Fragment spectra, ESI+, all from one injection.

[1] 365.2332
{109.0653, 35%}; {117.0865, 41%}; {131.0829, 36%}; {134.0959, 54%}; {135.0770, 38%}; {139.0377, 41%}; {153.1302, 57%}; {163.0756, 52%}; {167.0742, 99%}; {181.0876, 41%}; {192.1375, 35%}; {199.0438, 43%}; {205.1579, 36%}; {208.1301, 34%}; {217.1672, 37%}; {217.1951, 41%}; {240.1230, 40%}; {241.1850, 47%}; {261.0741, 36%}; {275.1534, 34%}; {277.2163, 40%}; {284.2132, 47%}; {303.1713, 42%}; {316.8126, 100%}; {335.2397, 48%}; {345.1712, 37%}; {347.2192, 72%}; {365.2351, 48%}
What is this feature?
Best ion formula, uncertain: C21H33O5+. A better scan would help confirm this. Much of the strong signal is not assigned to this ion. Observed at 4.5 min.

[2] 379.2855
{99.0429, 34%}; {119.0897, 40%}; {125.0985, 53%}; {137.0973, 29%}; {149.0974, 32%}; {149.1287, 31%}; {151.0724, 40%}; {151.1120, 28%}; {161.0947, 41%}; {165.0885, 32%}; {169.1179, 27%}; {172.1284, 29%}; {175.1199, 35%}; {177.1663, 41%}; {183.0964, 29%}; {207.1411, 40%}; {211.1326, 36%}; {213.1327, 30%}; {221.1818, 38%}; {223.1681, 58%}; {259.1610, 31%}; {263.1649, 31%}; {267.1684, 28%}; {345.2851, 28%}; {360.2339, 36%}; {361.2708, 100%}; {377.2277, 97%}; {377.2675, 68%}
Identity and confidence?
Best ion formula, uncertain: C23H39O4+. Observed at 5.5 min.

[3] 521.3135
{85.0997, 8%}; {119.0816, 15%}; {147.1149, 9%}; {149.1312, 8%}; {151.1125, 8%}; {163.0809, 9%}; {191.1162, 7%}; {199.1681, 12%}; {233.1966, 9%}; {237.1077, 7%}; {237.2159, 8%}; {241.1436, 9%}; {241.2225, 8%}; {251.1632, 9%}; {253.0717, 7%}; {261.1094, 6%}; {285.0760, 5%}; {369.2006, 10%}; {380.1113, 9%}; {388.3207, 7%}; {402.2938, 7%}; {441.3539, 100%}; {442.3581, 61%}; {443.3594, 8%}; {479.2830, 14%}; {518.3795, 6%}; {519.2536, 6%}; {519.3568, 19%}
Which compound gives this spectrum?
Mass differences fit SO3 to 441.3539. Small ions: 151.1125 C10H15O+, 85.0997 C6H13+. Observed at 8.0 min.

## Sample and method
Source: Homo sapiens
Instrument: maXis
Preparation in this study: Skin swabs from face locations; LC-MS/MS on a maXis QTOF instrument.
Time: day 1, 8 hours after first use
Treatment: Colgate facial cleanser
Material: facial skin swab
Study: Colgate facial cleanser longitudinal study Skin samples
